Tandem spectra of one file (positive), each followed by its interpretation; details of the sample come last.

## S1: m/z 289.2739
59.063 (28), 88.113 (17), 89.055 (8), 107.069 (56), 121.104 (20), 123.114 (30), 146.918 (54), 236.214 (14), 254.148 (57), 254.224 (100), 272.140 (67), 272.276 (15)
Low-mass fragments fit 107.069 C4H11O3+, 88.113 C5H14N+. Eluted at 142 s.

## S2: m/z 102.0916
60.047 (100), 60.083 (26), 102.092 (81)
Tentative composition C5H12NO+. Eluted at 144 s.

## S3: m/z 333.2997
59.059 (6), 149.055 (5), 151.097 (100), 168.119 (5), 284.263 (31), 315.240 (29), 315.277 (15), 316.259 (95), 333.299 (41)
Likely formula C19H40O4 ([M+H]+, ion C19H41O4+). Eluted at 132 s.

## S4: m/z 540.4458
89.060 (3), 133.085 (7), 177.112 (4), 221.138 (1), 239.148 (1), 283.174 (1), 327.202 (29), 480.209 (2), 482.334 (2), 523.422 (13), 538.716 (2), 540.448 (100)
Likely formula C28H58O8 ([M+NH4]+, ion C28H62NO8+). Eluted at 150 s.
Assigned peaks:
  m/z 540.448 C28H62NO8+ precursor
  m/z 523.422 C28H59O8+
  m/z 327.202 C14H31O8+
  m/z 283.174 C12H27O7+
  m/z 239.148 C10H23O6+
Chance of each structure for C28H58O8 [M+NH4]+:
  CCCCCCCCCCCCCCOCCOCCOCCOCCOCCOCCOCCO: 26%
  CCCCCCCCCCCCC(C)OCCOCCOCCOCCOCCOCCOCCO (in silico): 6%
  other: 68%

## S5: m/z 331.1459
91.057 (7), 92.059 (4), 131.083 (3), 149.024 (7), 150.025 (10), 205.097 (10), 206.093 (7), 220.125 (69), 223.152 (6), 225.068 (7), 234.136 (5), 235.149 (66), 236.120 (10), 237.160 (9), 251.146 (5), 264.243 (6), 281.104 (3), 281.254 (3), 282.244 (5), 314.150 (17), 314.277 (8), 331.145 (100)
Ranked ion formulas (unconfirmed): C18H20FN2O3+, score 0.14. Eluted at 143 s.

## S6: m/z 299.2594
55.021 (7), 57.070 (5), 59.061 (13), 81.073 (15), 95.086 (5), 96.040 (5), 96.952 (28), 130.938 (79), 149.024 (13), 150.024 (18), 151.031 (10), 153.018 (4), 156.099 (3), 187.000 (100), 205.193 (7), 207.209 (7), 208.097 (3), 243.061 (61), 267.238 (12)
Low-mass fragments fit 59.061 C2H7N2+, 57.070 C4H9+. Eluted at 142 s.

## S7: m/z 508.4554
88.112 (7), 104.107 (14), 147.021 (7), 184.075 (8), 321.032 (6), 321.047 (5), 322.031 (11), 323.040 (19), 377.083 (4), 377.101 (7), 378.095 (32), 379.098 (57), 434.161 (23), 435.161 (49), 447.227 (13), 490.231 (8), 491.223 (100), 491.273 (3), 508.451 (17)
Low-mass fragments fit 104.107 C5H14NO+, 88.112 C5H14N+. Eluted at 130 s.

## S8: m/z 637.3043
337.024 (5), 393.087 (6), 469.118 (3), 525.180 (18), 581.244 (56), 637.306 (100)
Tentative composition C33H51O8P2+. Another ion of the same compound would help confirm this. Eluted at 151 s.
Assigned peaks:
  m/z 637.306 C33H51O8P2+ precursor
  m/z 581.244 C29H43O8P2+
  m/z 525.180 C25H35O8P2+
  m/z 469.118 C21H27O8P2+
  m/z 393.087 C15H23O8P2+

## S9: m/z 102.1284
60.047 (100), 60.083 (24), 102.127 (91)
Tentative composition C6H16N+. Eluted at 132 s.

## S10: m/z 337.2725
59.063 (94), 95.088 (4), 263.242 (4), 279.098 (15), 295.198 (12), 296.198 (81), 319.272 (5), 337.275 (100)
Tentative composition C21H37O3+. Eluted at 134 s.

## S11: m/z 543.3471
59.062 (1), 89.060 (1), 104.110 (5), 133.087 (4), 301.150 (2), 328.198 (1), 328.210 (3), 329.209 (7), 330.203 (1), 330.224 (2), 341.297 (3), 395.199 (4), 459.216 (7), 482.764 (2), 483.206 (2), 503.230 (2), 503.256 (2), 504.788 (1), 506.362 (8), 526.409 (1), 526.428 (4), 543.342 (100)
Low-mass fragments fit 89.060 C4H9O2+. Eluted at 146 s.

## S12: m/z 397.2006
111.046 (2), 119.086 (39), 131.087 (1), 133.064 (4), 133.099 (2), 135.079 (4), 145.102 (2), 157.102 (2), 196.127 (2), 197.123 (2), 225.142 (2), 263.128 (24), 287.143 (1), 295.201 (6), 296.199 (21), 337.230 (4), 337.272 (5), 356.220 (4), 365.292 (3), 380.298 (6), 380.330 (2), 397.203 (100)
Tentative composition C24H29O5+. Eluted at 129 s.
Assigned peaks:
  m/z 397.203 C24H29O5+ precursor
  m/z 263.128 C15H19O4+
  m/z 157.102 C12H13+
  m/z 145.102 C11H13+
  m/z 135.079 C9H11O+
  m/z 133.064 C9H9O+
  m/z 119.086 C9H11+

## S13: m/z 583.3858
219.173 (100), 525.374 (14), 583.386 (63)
Tentative composition C33H51N4O5+. Eluted at 149 s.
Assigned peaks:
  m/z 583.386 C33H51N4O5+ precursor
  m/z 219.173 C15H23O+
Chance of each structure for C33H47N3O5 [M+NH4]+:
  CC(C)(C)c1cc(Cn2c(=O)[nH]c(=O)n(Cc3cc(C(C)(C)C)c(O)c(C(C)(C)C)c3)c2=O)cc(C(C)(C)C)c1O: 46%
  other: 54%

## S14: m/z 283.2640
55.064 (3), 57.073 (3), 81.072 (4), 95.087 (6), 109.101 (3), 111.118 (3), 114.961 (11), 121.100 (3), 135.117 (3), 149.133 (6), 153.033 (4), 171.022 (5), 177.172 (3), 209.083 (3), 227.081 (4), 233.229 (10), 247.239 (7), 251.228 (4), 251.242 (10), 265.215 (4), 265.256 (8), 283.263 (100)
Low-mass fragments fit 111.118 C8H15+, 109.101 C8H13+. Eluted at 139 s.

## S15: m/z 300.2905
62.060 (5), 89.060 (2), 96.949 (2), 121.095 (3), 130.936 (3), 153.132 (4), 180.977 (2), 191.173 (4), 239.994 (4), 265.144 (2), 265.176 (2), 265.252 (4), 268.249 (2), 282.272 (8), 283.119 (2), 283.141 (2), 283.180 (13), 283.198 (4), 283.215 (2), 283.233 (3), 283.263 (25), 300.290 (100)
Likely formula C18H37NO2 ([M+H]+, ion C18H38NO2+). Eluted at 143 s.

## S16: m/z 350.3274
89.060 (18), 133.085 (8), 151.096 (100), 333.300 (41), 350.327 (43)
[M+NH4]+ of C19H40O4; a weak lead is 2-[2-(2-tridecoxyethoxy)ethoxy]ethanol, CCCCCCCCCCCCCOCCOCCOCCO or something close to it. Class: Organooxygen compounds. Eluted at 132 s.
Assigned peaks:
  m/z 350.327 C19H44NO4+ precursor
  m/z 333.300 C19H41O4+
  m/z 151.096 C6H15O4+
Chance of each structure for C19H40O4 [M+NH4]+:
  2-[2-(2-tridecoxyethoxy)ethoxy]ethanol, CCCCCCCCCCCCCOCCOCCOCCO: 51%
  other: 49%

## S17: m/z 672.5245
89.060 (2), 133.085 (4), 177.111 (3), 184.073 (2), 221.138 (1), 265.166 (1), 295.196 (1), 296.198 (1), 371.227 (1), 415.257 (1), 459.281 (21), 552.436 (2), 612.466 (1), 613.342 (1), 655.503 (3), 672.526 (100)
Likely formula C34H70O11 ([M+NH4]+, ion C34H74NO11+). Class: Organooxygen compounds. Eluted at 136 s.
Assigned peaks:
  m/z 672.526 C34H74NO11+ precursor
  m/z 655.503 C34H71O11+
  m/z 459.281 C20H43O11+
  m/z 371.227 C16H35O9+
  m/z 221.138 C10H21O5+
  m/z 177.111 C8H17O4+
  m/z 133.085 C6H13O3+
  m/z 89.060 C4H9O2+
Chance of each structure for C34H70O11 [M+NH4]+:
  CCCCCCCCCCCCCCOCCOCCOCCOCCOCCOCCOCCOCCOCCOCCO: 35%
  CCCCCCCCCCCCC(C)OCCOCCOCCOCCOCCOCCOCCOCCOCCOCCO (in silico): 5%
  other: 60%

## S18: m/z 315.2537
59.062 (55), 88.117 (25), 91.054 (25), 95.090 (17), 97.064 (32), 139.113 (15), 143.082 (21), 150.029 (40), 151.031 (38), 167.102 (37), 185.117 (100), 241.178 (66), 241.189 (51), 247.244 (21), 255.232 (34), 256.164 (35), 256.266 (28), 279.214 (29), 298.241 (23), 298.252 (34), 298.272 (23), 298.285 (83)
Neutral losses: C2H4O2 to 255.232. Low-mass fragments fit 91.054 C7H7+. Eluted at 143 s.

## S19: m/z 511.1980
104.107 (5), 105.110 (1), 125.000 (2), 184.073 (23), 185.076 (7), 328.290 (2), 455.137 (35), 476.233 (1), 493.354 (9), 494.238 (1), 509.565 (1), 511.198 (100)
Neutral losses: C4H8 to 455.137. Low-mass fragments fit 104.107 C5H14NO+. Eluted at 130 s.

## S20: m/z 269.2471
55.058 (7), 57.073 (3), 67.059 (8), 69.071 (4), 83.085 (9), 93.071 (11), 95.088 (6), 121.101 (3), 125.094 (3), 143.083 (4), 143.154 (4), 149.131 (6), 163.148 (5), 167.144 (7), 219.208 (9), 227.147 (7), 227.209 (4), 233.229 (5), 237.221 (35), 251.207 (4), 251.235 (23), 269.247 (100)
Likely formula C17H32O2 ([M+H]+, ion C17H33O2+). Eluted at 132 s.

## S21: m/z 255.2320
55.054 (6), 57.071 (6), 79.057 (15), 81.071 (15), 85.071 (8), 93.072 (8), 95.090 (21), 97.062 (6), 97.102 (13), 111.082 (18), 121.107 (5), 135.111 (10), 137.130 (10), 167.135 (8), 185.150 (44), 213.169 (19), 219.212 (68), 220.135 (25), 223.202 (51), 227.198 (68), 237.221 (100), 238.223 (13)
Neutral losses: H2O to 237.221. Low-mass fragments fit 55.054 C4H7+. Eluted at 132 s.

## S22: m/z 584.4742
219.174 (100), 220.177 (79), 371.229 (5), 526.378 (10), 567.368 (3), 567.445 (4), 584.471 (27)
[M+NH4]+ of C30H62O9; a weak lead is CCCCCCCCCCCCCCOCCOCCOCCOCCOCCOCCOCCOCCO or something close to it. This scan alone may not settle the call. Eluted at 149 s.
Assigned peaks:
  m/z 584.471 C30H66NO9+ precursor
  m/z 567.445 C30H63O9+
  m/z 371.229 C16H35O9+
  m/z 219.174 C15H23O+
Chance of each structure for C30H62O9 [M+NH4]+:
  CCCCCCCCCCCCCCOCCOCCOCCOCCOCCOCCOCCOCCO: 62%
  other: 38%

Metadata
Source: Mus musculus
Run details: material: tibialis anterior skeletal muscle; genotype: wild type; method: positive mode
Title: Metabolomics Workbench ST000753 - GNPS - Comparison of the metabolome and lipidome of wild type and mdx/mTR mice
